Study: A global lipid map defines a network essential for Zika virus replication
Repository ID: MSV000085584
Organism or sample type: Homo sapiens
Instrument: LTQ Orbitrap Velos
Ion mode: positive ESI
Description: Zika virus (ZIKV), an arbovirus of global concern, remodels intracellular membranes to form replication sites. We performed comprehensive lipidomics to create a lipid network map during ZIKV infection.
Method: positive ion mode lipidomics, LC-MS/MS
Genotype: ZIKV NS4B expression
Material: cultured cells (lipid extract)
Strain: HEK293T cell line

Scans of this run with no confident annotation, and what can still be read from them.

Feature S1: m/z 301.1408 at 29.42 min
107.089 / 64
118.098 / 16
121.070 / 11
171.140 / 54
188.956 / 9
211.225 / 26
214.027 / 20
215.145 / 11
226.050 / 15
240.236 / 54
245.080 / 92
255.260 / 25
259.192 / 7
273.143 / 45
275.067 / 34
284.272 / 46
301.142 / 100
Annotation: Tentative composition C16H22NaO4+. This scan alone may not settle the call.

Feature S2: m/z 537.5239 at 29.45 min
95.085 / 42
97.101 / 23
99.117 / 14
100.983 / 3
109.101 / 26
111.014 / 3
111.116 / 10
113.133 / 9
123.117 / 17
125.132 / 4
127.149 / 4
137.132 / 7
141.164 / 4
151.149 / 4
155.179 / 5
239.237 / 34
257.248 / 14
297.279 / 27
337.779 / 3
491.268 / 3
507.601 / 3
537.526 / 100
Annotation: Ranked ion formulas (unconfirmed): C35H69O3+ (87% of fragment height). If right, neutral C35H68O3, [M+H]+. Under C35H69O3+: main product ions: 297.279 C19H37O2+, 257.248 C16H33O2+, 239.237 C16H31O+, 155.179 C11H23+, 151.149 C11H19+, 141.164 C10H21+, 137.132 C10H17+, 127.149 C9H19+, 125.132 C9H17+, 123.117 C9H15+, 113.133 C8H17+, 111.116 C8H15+, 109.101 C8H13+, 99.117 C7H15+, 97.101 C7H13+, 95.085 C7H11+.

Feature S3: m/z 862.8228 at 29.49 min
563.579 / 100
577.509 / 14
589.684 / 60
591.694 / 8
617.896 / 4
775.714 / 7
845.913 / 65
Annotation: Tentative composition C55H108NO5+.

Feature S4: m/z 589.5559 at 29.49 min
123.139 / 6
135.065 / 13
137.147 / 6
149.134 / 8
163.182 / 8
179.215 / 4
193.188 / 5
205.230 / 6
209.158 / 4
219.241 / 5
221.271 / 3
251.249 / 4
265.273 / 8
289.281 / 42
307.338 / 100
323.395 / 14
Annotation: Tentative composition C39H73O3+.

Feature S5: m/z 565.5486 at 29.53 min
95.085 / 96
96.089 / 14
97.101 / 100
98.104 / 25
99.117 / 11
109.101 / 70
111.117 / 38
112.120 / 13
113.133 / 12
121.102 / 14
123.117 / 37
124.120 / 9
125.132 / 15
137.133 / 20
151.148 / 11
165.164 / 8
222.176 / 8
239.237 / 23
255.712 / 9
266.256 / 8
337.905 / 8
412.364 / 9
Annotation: Fragments with one fitting formula: 165.164 C12H21+, 151.148 C11H19+, 137.133 C10H17+, 125.132 C9H17+, 123.117 C9H15+, 121.102 C9H13+, 113.133 C8H17+, 111.117 C8H15+, 109.101 C8H13+, 99.117 C7H15+, 97.101 C7H13+, 95.085 C7H11+.

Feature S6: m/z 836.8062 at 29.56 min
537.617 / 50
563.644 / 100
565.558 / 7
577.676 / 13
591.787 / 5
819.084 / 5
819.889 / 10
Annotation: Tentative composition C53H106NO5+. This scan alone may not settle the call.

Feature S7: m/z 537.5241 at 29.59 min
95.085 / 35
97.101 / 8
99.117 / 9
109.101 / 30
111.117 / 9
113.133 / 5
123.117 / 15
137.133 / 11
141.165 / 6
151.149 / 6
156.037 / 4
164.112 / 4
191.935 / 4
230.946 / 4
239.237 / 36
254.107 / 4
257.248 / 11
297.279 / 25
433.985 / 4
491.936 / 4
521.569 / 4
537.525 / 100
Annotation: Ranked ion formulas (unconfirmed): C35H69O3+ (74% of fragment height). If right, neutral C35H68O3, [M+H]+. Under C35H69O3+: fragments: 297.279 C19H37O2+, 257.248 C16H33O2+, 239.237 C16H31O+, 151.149 C11H19+, 137.133 C10H17+, 123.117 C9H15+, 113.133 C8H17+, 111.117 C8H15+, 109.101 C8H13+, 99.117 C7H15+, 97.101 C7H13+, 95.085 C7H11+.

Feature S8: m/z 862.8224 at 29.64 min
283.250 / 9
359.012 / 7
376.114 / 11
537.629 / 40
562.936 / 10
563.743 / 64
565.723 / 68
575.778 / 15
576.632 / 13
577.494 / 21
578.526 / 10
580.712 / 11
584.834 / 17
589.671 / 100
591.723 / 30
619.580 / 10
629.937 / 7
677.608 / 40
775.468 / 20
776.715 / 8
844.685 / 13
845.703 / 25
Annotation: Tentative composition C55H108NO5+. This scan alone may not settle the call.

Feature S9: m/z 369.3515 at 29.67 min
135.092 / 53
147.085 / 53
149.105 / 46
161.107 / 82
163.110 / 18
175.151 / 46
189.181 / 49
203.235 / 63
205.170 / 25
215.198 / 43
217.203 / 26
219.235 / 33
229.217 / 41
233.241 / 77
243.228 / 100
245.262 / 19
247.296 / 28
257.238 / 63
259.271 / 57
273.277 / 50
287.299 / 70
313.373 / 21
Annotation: The ion is C27H45+. This scan alone may not settle the call. Some main peaks are unassigned, so the spectrum may be mixed.

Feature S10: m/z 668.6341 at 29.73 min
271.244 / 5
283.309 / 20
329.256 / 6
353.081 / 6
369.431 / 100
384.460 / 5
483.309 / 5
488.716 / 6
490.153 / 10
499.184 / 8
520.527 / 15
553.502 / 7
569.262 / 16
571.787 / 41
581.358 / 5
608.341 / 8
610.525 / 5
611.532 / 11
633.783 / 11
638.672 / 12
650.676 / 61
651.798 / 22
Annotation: The ion is C45H82NO2+. This scan alone may not settle the call.

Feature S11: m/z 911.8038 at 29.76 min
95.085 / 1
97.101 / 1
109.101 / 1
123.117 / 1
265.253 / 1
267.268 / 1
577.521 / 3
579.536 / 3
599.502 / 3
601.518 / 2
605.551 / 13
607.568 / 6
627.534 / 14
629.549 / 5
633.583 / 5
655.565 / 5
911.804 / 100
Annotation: Ion C57H108NaO6+, likely [M+Na]+ of C57H108O6; structure open. Likely class: Glycerolipids.
Peak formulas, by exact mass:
95.085: C7H11+
97.101: C7H13+
109.101: C8H13+
123.117: C9H15+
265.253: C18H33O+
267.268: C18H35O+
577.521: C37H69O4+
579.536: C37H71O4+
599.502: C37H68NaO4+
605.551: C39H73O4+
607.568: C39H75O4+
627.534: C39H72NaO4+
633.583: C41H77O4+
655.565: C41H76NaO4+
911.804: precursor

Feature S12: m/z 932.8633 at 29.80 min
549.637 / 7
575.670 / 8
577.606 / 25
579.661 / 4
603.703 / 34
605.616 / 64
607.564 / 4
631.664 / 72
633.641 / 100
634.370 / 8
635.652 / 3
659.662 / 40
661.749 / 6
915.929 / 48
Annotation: Tentative composition C59H114NO6+.

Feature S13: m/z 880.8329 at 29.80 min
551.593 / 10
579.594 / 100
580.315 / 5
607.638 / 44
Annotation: Tentative composition C55H110NO6+. This scan alone may not settle the call.
Peak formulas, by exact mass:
607.638: C41H83O2+

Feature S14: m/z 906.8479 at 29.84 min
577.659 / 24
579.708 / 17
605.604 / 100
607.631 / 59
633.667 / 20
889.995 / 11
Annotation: Tentative composition C57H112NO6+. This scan alone may not settle the call.

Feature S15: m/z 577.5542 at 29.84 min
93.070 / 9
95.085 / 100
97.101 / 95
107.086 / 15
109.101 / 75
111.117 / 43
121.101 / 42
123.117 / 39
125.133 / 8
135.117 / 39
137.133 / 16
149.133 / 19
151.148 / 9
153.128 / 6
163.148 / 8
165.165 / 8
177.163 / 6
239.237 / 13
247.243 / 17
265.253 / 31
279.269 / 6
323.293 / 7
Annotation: Ranked ion formulas (unconfirmed): C38H73O3+ (95% of fragment height). Under C38H73O3+: peaks explained: 279.269 C19H35O+, 265.253 C18H33O+, 247.243 C18H31+, 239.237 C16H31O+, 177.163 C13H21+, 165.165 C12H21+, 163.148 C12H19+, 153.128 C10H17O+, 151.148 C11H19+, 149.133 C11H17+, 137.133 C10H17+, 135.117 C10H15+, 125.133 C9H17+, 123.117 C9H15+, 121.101 C9H13+, 111.117 C8H15+, 109.101 C8H13+, 107.086 C8H11+, 97.101 C7H13+, 95.085 C7H11+, 93.070 C7H9+.
